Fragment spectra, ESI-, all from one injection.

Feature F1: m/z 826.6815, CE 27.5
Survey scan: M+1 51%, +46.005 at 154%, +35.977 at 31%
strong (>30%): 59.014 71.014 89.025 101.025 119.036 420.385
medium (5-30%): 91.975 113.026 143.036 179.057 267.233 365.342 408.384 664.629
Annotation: Tentatively the lipid HexCer 42:1;O3 (C48H93NO9, [M-H]-). This ion alone may not settle the call. Confidence 0.60. Retention 14.4 min.
Peaks: m/z 59.014 C2H3O2- | m/z 71.014 C3H3O2- | m/z 89.025 C3H5O3- | m/z 101.025 C4H5O3- | m/z 113.026 C5H5O3- | m/z 119.036 C4H7O4- | m/z 143.036 C6H7O4- | m/z 179.057 C6H11O6- | m/z 267.233 C17H31O2- | m/z 365.342 C24H45O2- | m/z 408.384 C26H50NO2- | m/z 420.385 C27H50NO2- | m/z 664.629 C42H82NO4-

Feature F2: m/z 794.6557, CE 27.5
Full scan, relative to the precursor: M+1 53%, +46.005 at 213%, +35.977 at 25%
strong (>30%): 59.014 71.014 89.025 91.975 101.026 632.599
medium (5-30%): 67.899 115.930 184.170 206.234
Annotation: Tentatively the lipid HexCer 41:2;O2 (C47H89NO8, [M-H]-). Confidence 0.69. Retention 14.4 min.
Peaks: m/z 59.014 C2H3O2- | m/z 71.014 C3H3O2- | m/z 89.025 C3H5O3- | m/z 101.026 C4H5O3- | m/z 184.170 C11H22NO- | m/z 632.599 C41H78NO3-

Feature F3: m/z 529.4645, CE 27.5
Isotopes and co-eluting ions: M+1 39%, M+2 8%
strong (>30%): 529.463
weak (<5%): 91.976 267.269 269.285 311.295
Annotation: Ion formula probably C35H61O3-. Confidence 0.71. Retention 14.5 min.
Peaks: m/z 267.269 C18H35O- | m/z 269.285 C18H37O- | m/z 311.295 C20H39O2- | m/z 529.463 C35H61O3- (precursor)
Candidates for C35H62O3 [M-H]-, with the chance of each: 26% Irganox 1076, CCCCCCCCCCCCCCCCCCOC(=O)CCc1cc(C(C)(C)C)c(O)c(C(C)(C)C)c1 | 10% octadecyl 3-(2,6-ditert-butyl-4-hydroxyphenyl)propanoate, CCCCCCCCCCCCCCCCCCOC(=O)CCc1c(C(C)(C)C)cc(O)cc1C(C)(C)C | 7% octadecyl 3-(2,3-ditert-butyl-4-hydroxyphenyl)propanoate, CCCCCCCCCCCCCCCCCCOC(=O)CCc1ccc(O)c(C(C)(C)C)c1C(C)(C)C | 4% CCCCCCCCCCCC(CCCCCC)OC(=O)CCc1cc(C(C)(C)C)c(O)c(C(C)(C)C)c1 | 4% octadecyl 3-(2,5-ditert-butyl-4-hydroxyphenyl)propanoate, CCCCCCCCCCCCCCCCCCOC(=O)CCc1cc(C(C)(C)C)c(O)cc1C(C)(C)C | 49% none of these

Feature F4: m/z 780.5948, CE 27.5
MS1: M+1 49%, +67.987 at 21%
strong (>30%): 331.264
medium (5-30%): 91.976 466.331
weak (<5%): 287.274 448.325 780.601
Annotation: Probably PE O-40:4, C45H84NO7P, as [M-H]-. Confidence 0.80. Retention 14.5 min.
Peaks: m/z 331.264 C22H35O2- | m/z 466.331 C23H49NO6P- | m/z 780.601 C45H83NO7P- (precursor)

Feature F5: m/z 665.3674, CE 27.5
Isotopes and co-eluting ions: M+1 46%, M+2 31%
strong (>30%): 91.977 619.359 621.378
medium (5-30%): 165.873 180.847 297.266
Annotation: Precursor loses CO2 to 621.378. Candidate ion formulas, none certain: C34H53N2O11- (81% of fragment height). Retention 14.5 min.

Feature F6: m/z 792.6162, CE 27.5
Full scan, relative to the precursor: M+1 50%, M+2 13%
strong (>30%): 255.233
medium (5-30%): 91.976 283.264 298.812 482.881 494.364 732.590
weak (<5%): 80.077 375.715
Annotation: Tentatively the lipid PC O-34:0 (C42H86NO7P, [M+HCOO]-). This scan alone may not settle the call. Confidence 0.60. Retention 14.5 min.
Peaks: m/z 255.233 C16H31O2- | m/z 283.264 C18H35O2- | m/z 494.364 C25H53NO6P- | m/z 732.590 C41H83NO7P- (C2H4O2 lost)

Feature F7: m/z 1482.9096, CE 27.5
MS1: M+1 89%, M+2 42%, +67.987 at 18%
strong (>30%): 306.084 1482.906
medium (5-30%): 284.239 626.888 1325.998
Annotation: Ion formula probably C73H132N3O27-. This scan alone may not settle the call. Confidence 0.71. Retention 14.5 min.
Peaks: m/z 284.239 C20H30N- | m/z 306.084 C11H16NO9- | m/z 1482.906 C73H132N3O27- (precursor)
Candidates for C73H133N3O27 [M-H]-, with the chance of each: 14% CCCCCCCCCCCCCC=CC(O)C(COC1OC(CO)C(OC2OC(CO)C(OC3OC(CO)C(O)C(O)C3NC(C)=O)C(OC3(C(=O)O)CC(O)C(NC(=O)CO)C(C(O)C(O)CO)O3)C2O)C(O)C1O)NC(=O)CCCCCCCCCCCCCCCCCCCCCCC | 3% GM2 t18:0/24:1, CCCCCCCCC=CCCCCCCCCCCCCCC(=O)NC(COC1OC(CO)C(OC2OC(CO)C(OC3OC(CO)C(O)C(O)C3NC(C)=O)C(OC3(C(=O)O)CC(O)C(NC(C)=O)C(C(O)C(O)CO)O3)C2O)C(O)C1O)C(O)C(O)CCCCCCCCCCCCCC | 83% none of these

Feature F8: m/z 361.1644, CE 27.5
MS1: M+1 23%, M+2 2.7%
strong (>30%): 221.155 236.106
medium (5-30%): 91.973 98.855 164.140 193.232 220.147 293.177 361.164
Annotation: Precursor loses C2H8NO4P to 220.147. Small ions: 164.140 C6H18N3O2-. Retention 14.5 min.

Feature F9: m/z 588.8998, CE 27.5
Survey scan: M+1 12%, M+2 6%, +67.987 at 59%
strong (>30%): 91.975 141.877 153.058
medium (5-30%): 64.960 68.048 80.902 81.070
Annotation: Reads as inorganic or metal-containing ion. Confidence 0.65. Retention 14.5 min.

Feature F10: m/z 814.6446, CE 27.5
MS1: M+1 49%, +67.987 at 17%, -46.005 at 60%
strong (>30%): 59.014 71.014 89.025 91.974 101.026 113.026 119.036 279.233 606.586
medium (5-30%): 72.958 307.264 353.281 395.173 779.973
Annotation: Ion formula probably C46H88NO10-. This ion alone may not settle the call. Confidence 0.74. Retention 14.6 min.
Peaks: m/z 59.014 C2H3O2- | m/z 71.014 C3H3O2- | m/z 89.025 C3H5O3- | m/z 101.026 C4H5O3- | m/z 113.026 C5H5O3- | m/z 119.036 C4H7O4- | m/z 279.233 C18H31O2- | m/z 307.264 C20H35O2- | m/z 395.173 C20H27O8- | m/z 606.586 C39H76NO3-

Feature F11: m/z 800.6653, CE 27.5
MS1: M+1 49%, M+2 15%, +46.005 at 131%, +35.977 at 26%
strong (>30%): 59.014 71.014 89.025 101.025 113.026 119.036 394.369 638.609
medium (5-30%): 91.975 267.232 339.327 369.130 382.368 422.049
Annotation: Tentatively the lipid HexCer 40:0;O3 (C46H91NO9, [M-H]-). Confidence 0.66. Retention 14.6 min.
Peaks: m/z 59.014 C2H3O2- | m/z 71.014 C3H3O2- | m/z 89.025 C3H5O3- | m/z 101.025 C4H5O3- | m/z 113.026 C5H5O3- | m/z 119.036 C4H7O4- | m/z 267.232 C17H31O2- | m/z 339.327 C22H43O2- | m/z 382.368 C24H48NO2- | m/z 394.369 C25H48NO2- | m/z 638.609 C40H80NO4-

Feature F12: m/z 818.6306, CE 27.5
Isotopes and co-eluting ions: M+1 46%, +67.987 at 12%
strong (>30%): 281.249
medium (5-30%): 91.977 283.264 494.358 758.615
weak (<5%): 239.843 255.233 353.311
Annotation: Tentatively the lipid PC O-36:1 (C44H88NO7P, [M+HCOO]-). Confidence 0.59. Retention 14.6 min.
Peaks: m/z 255.233 C16H31O2- | m/z 281.249 C18H33O2- | m/z 283.264 C18H35O2-

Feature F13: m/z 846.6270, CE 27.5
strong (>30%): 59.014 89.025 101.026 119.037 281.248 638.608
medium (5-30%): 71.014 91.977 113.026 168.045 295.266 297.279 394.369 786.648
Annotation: Ion C46H89NO10P-, likely [M+HCOO]- of C45H88NO8P; structure open. Class: Glycerophospholipids. This scan alone may not settle the call. Confidence 0.79. The spectrum may be mixed. Retention 14.6 min.
Peaks: m/z 59.014 C2H3O2- | m/z 71.014 C3H3O2- | m/z 89.025 C3H5O3- | m/z 101.026 C4H5O3- | m/z 113.026 C5H5O3- | m/z 119.037 C4H7O4- | m/z 281.248 C18H33O2- | m/z 295.266 C19H35O2- | m/z 297.279 C19H37O2- | m/z 394.369 C25H48NO2-

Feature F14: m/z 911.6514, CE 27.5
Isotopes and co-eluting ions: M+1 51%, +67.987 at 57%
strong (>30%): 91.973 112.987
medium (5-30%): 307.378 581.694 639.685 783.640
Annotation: Tentatively the lipid SM 41:2;O2 (C46H91N2O6P, [M+CF3COO]-). This ion alone may not settle the call. Confidence 0.62. Retention 14.6 min.

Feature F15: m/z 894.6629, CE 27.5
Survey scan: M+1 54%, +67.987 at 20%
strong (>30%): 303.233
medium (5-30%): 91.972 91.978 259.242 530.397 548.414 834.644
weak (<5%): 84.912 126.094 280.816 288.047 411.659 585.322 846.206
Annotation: Ion C51H93NO9P-, likely [M+HCOO]- of C50H92NO7P; structure open. This scan alone may not settle the call. Confidence 0.84. Retention 14.6 min.
Peaks: m/z 126.094 C7H12NO- | m/z 259.242 C19H31- | m/z 303.233 C20H31O2- | m/z 530.397 C29H57NO5P- | m/z 585.322 C30H50O9P- | m/z 834.644 C49H89NO7P- (C2H4O2 lost)

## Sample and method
Species: Mus musculus
Acquired on: Thermo Q Exactive Orbitrap
Medium: linoleic acid-enriched diet
Treatment: dimethyl fumarate
Material: blood plasma
Sample: chromatography: Reversed phase; Thermo Acclaim C30 (150 x 2.1mm,3um)
Project: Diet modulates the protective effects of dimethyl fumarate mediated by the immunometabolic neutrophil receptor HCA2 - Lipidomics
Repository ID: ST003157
